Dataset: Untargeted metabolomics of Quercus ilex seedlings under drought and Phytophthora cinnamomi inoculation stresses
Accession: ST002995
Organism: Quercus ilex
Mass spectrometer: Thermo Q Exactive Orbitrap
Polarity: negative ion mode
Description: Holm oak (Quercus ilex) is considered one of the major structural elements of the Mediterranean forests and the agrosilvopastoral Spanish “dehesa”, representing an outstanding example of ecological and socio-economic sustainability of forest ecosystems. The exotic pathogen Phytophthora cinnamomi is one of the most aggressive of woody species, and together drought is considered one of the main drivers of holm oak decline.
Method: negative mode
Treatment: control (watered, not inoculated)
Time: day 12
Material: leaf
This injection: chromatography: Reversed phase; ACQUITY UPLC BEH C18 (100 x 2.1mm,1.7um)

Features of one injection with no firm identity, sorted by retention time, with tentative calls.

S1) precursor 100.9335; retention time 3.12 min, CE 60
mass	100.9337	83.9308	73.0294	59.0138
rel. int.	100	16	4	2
Likely inorganic or metal-containing ion. A better scan would help confirm this. Confidence 0.78.

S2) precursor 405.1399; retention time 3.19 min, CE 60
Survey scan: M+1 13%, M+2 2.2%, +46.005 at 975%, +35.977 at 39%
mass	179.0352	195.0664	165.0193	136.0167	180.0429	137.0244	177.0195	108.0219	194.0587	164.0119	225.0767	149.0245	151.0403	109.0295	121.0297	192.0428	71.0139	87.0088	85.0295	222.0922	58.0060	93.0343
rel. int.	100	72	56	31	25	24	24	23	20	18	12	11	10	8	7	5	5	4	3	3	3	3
Tentatively COc1cc(C(O)C(O)CO)cc(OC)c1OC1OC(CO)C(O)C(O)C1O or a related isomer (C17H26O11, [M-H]-). Confidence 0.50.
Annotated peaks: 71.0139 C3H3O2- | 108.0219 C6H4O2-• | 109.0295 C6H5O2- | 121.0297 C7H5O2- | 136.0167 C7H4O3-• | 137.0244 C7H5O3- | 149.0245 C8H5O3- | 151.0403 C8H7O3- | 165.0193 C8H5O4- | 177.0195 C9H5O4- | 179.0352 C9H7O4- | 180.0429 C9H8O4-• | 194.0587 C10H10O4-• | 195.0664 C10H11O4- | 225.0767 C11H13O5-
Chance of each structure for C17H26O11 [M-H]-: COc1cc(C(O)C(O)CO)cc(OC)c1OC1OC(CO)C(O)C(O)C1O, p=0.21 | COc1cc(C(O)C(CO)OC2OC(CO)C(O)C(O)C2O)cc(OC)c1O, p=0.04 | not listed, p=0.75

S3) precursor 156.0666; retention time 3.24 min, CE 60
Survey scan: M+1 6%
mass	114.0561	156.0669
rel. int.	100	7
[M-H]- of C7H11NO3; best candidate, uncertain: N-acetylproline, CC(=O)N1CCCC1C(=O)O. Confidence 0.61.
Annotated peaks: 114.0561 C5H8NO2- loss of C2H2O | 156.0669 C7H10NO3- precursor
Chance of each structure for C7H11NO3 [M-H]-: N-acetylproline, CC(=O)N1CCCC1C(=O)O, p=0.61 | not listed, p=0.39

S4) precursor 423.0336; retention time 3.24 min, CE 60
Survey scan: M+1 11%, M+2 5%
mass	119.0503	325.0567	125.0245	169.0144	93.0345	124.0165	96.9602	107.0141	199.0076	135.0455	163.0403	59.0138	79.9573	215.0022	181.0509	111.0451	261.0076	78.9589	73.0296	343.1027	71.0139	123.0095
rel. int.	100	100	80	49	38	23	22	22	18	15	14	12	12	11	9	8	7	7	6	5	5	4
Ion C14H16O13P-, likely [M-H]- of C14H17O13P; structure open. A better scan would help confirm this. Confidence 0.90.
Annotated peaks: 59.0138 C2H3O2- | 71.0139 C3H3O2- | 73.0296 C3H5O2- | 78.9589 O3P- | 93.0345 C6H5O- | 111.0451 C6H7O2- | 119.0503 C8H7O- | 124.0165 C6H4O3-• | 125.0245 C6H5O3- | 135.0455 C8H7O2- | 163.0403 C9H7O3- | 169.0144 C7H5O5- | 181.0509 C9H9O4- | 325.0567 C14H13O9- loss of H3PO4

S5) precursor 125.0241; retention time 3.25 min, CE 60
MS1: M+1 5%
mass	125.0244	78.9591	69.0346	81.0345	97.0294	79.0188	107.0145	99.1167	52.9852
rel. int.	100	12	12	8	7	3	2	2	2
Composition C6H5O3-; not identified further. Confidence 1.00.
Annotated peaks: 69.0346 C4H5O- loss of C2O2 | 79.0188 C5H3O- loss of CH2O2 | 81.0345 C5H5O- loss of CO2 | 97.0294 C5H5O2- loss of CO | 125.0244 C6H5O3- precursor

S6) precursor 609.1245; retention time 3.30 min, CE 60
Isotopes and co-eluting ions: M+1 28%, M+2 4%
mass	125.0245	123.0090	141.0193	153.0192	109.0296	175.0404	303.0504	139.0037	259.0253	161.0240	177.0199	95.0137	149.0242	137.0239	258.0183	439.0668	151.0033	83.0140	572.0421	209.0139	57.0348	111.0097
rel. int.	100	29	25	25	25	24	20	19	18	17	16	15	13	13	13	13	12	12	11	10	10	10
Ion formula probably C30H25O14-. Confidence 0.90.
Annotated peaks: 57.0348 C3H5O- | 83.0140 C4H3O2- | 95.0137 C5H3O2- | 109.0296 C6H5O2- | 111.0097 C5H3O3- | 125.0245 C6H5O3- | 137.0239 C7H5O3- | 141.0193 C6H5O4- | 149.0242 C8H5O3- | 153.0192 C7H5O4- | 161.0240 C9H5O3- | 175.0404 C10H7O3- | 177.0199 C9H5O4- | 259.0253 C13H7O6- | 303.0504 C15H11O7- | 439.0668 C22H15O10-
Chance of each structure for C30H26O14 [M-H]-: Prodelphiniline, Oc1cc(O)c2c(c1)OC(c1ccc(O)c(O)c1)C(OC1(c3cc(O)c(O)c(O)c3)Oc3cc(O)cc(O)c3C(O)C1O)C2, p=0.21 | not listed, p=0.79

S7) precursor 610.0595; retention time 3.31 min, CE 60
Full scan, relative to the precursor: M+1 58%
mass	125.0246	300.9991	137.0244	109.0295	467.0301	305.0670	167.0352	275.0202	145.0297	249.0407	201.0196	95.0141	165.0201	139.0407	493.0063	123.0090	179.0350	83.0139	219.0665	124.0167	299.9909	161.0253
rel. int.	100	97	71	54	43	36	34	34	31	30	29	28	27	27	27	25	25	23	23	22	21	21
Low-mass fragments fit 125.0246 C6H5O3-, 109.0295 C6H5O2-, 95.0141 C5H3O2-, 83.0139 C4H3O2-.

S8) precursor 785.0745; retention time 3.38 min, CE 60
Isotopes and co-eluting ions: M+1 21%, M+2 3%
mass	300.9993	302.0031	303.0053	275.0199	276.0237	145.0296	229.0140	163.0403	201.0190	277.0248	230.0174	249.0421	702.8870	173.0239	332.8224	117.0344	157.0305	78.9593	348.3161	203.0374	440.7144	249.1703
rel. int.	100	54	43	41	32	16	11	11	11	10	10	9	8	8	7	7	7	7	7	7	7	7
Ion C34H23O22-, likely [M-H]- of C34H24O22; structure open. What was isolated is the M+2 isotope of that ion. Confidence 0.76.

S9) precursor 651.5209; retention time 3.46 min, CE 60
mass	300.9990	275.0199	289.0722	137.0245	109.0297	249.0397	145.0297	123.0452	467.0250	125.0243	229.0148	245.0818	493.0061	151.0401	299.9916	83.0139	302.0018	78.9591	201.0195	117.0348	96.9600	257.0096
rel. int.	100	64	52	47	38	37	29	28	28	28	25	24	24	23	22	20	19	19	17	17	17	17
Low-mass fragments fit 125.0243 C6H5O3-, 123.0452 C7H7O2-, 109.0297 C6H5O2-, 83.0139 C4H3O2-. The spectrum may be mixed.

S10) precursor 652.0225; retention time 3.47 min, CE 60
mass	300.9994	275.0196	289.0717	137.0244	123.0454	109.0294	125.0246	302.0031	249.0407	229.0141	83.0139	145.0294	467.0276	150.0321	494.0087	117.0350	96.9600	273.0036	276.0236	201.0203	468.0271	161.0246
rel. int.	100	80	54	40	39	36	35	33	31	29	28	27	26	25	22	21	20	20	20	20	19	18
Low-mass fragments fit 125.0246 C6H5O3-, 123.0454 C7H7O2-, 109.0294 C6H5O2-, 83.0139 C4H3O2-. The spectrum may be mixed.

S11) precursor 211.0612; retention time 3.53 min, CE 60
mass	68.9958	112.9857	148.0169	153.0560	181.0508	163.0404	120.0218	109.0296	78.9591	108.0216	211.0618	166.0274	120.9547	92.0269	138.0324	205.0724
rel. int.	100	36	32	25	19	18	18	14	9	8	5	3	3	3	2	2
Ion C10H11O5-, likely [M-H]- of C10H12O5; structure open. Much of the strong signal is not assigned to this ion. The spectrum may be mixed.

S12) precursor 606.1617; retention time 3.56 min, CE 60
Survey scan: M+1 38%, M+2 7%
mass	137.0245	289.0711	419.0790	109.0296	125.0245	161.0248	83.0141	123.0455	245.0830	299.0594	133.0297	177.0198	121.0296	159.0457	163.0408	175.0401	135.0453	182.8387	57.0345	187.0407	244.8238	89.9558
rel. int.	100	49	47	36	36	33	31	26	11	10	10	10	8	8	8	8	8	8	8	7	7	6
Ion formula probably C31H28NO12-. Confidence 0.51.
Annotated peaks: 57.0345 C3H5O- | 83.0141 C4H3O2- | 109.0296 C6H5O2- | 121.0296 C7H5O2- | 123.0455 C7H7O2- | 125.0245 C6H5O3- | 133.0297 C8H5O2- | 135.0453 C8H7O2- | 137.0245 C7H5O3- | 159.0457 C10H7O2- | 161.0248 C9H5O3- | 163.0408 C9H7O3- | 175.0401 C10H7O3- | 177.0198 C9H5O4- | 187.0407 C11H7O3- | 245.0830 C14H13O4- | 289.0711 C15H13O6-

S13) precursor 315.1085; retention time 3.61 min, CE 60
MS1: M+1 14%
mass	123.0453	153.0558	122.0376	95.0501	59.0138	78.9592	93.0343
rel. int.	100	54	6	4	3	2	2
Tentatively Cimidahurinine, OCCc1ccc(O)c(OC2OC(CO)C(O)C(O)C2O)c1 or a related isomer (C14H20O8, [M-H]-). Confidence 0.50.
Annotated peaks: 95.0501 C6H7O- | 123.0453 C7H7O2- | 153.0558 C8H9O3-
Chance of each structure for C14H20O8 [M-H]-: 2-Hydroxy-4-(2-hydroxyethyl)phenyl-beta-D-glucopyranoside, OCCc1ccc(OC2OC(CO)C(O)C(O)C2O)c(O)c1, p=0.10 | Cimidahurinine, OCCc1ccc(O)c(OC2OC(CO)C(O)C(O)C2O)c1, p=0.05 | not listed, p=0.85

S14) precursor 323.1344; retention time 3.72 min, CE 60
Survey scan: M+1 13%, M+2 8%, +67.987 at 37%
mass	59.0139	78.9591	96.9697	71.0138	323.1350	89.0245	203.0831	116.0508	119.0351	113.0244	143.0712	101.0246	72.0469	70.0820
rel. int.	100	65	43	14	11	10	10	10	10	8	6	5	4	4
Low-mass fragments fit 143.0712 C7H11O3-, 119.0351 C4H7O4-, 116.0508 C8H6N-, 113.0244 C5H5O3-, 101.0246 C4H5O3-, 89.0245 C3H5O3-, 71.0138 C3H3O2-, 59.0139 C2H3O2-.

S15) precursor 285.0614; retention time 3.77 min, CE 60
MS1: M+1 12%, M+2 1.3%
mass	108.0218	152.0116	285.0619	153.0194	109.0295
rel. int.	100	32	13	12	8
Tentatively O=C(O)c1cc(OC2OCC(O)C(O)C2O)ccc1O or a related isomer (C12H14O8, [M-H]-). Confidence 0.53.
Annotated peaks: 108.0218 C6H4O2-• | 109.0295 C6H5O2- | 152.0116 C7H4O4-• | 153.0194 C7H5O4- | 285.0619 C12H13O8- precursor
Chance of each structure for C12H14O8 [M-H]-: O=C(O)c1cc(OC2OCC(O)C(O)C2O)ccc1O, p=0.41 | 2,3-dihydroxybenzoic acid, O=C(O)c1cccc(OC2OCC(O)C(O)C2O)c1O, p=0.04 | not listed, p=0.55

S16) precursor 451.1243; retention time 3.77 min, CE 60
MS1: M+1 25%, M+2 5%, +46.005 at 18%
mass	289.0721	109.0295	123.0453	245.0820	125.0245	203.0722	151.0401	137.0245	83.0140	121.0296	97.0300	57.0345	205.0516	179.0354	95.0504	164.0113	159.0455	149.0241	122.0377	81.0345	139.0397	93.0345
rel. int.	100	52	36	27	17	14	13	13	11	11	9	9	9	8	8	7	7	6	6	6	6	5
Tentatively Catechin 7-O-glucopyranoside, OCC1OC(Oc2cc(O)c3c(c2)OC(c2ccc(O)c(O)c2)C(O)C3)C(O)C(O)C1O or a related isomer (C21H24O11, [M-H]-). Confidence 0.52.
Annotated peaks: 57.0345 C3H5O- | 81.0345 C5H5O- | 83.0140 C4H3O2- | 93.0345 C6H5O- | 95.0504 C6H7O- | 97.0300 C5H5O2- | 109.0295 C6H5O2- | 121.0296 C7H5O2- | 123.0453 C7H7O2- | 125.0245 C6H5O3- | 137.0245 C7H5O3- | 139.0397 C7H7O3- | 149.0241 C8H5O3- | 151.0401 C8H7O3- | 159.0455 C10H7O2- | 179.0354 C9H7O4- | 203.0722 C12H11O3- | 205.0516 C11H9O4- | 245.0820 C14H13O4- | 289.0721 C15H13O6-
Chance of each structure for C21H24O11 [M-H]-: Catechin 7-O-glucopyranoside, OCC1OC(Oc2cc(O)c3c(c2)OC(c2ccc(O)c(O)c2)C(O)C3)C(O)C(O)C1O, p=0.38 | Catechin-5-O-glucoside, OCC1OC(Oc2cc(O)cc3c2CC(O)C(c2ccc(O)c(O)c2)O3)C(O)C(O)C1O, p=0.14 | not listed, p=0.48

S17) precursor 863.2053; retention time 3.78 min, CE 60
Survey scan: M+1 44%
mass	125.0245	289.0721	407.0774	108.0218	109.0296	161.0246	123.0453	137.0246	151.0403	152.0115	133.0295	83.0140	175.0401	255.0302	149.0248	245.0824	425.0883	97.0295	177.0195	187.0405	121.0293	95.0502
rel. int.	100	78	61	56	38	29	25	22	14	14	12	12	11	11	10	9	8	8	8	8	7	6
Low-mass fragments fit 125.0245 C6H5O3-, 123.0453 C7H7O2-, 121.0293 C7H5O2-, 109.0296 C6H5O2-, 97.0295 C5H5O2-, 95.0502 C6H7O-, 83.0140 C4H3O2-.

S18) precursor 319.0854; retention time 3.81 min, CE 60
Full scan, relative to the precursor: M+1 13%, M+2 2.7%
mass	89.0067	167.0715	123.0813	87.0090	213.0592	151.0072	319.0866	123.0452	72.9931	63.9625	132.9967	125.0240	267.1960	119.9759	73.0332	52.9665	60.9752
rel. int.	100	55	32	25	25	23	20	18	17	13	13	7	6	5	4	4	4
Formula candidates: C13H19O7S-, score 0.68. If right, neutral C13H20O7S, [M-H]-. If C13H19O7S-: assigned ions: 213.0592 C10H13O3S-, 167.0715 C9H11O3-, 151.0072 C4H7O4S-, 132.9967 C4H5O3S-, 125.0240 C6H5O3-, 123.0813 C8H11O-, 123.0452 C7H7O2-, 89.0067 C3H5OS-, 87.0090 C3H3O3-, 72.9931 C2HO3-.

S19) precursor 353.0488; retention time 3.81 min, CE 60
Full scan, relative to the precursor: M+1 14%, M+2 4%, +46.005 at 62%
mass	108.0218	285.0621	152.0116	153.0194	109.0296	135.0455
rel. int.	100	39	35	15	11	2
Tentatively O=C(O)c1cc(OC2OCC(O)C(O)C2O)ccc1O or a related isomer (C12H14O8, [M-H+HCOONa]-). This ion alone may not settle the call. Confidence 0.51.
Annotated peaks: 108.0218 C6H4O2-• | 109.0296 C6H5O2- | 152.0116 C7H4O4-• | 153.0194 C7H5O4- | 285.0621 C12H13O8- loss of CHNaO2

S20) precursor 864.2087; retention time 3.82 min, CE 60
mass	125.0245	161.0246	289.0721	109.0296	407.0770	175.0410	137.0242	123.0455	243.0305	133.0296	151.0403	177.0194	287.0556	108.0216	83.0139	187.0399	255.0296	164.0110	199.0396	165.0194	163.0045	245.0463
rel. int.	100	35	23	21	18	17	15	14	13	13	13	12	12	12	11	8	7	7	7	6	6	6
Low-mass fragments fit 137.0242 C7H5O3-, 125.0245 C6H5O3-, 123.0455 C7H7O2-, 109.0296 C6H5O2-, 83.0139 C4H3O2-.

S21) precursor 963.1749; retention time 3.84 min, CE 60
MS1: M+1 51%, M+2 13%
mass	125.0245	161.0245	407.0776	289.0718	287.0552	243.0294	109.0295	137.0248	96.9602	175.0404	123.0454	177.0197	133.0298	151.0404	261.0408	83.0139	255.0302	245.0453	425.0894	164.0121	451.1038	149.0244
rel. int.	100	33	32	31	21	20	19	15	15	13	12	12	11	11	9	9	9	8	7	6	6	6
Low-mass fragments fit 125.0245 C6H5O3-, 123.0454 C7H7O2-, 109.0295 C6H5O2-, 83.0139 C4H3O2-.

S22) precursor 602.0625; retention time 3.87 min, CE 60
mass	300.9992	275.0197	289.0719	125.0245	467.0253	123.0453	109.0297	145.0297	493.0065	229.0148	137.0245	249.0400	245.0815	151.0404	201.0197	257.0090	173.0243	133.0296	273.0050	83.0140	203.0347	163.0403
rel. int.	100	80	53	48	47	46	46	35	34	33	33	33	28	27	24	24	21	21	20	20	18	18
Likely multiply charged ion. This ion alone may not settle the call. Confidence 0.90.
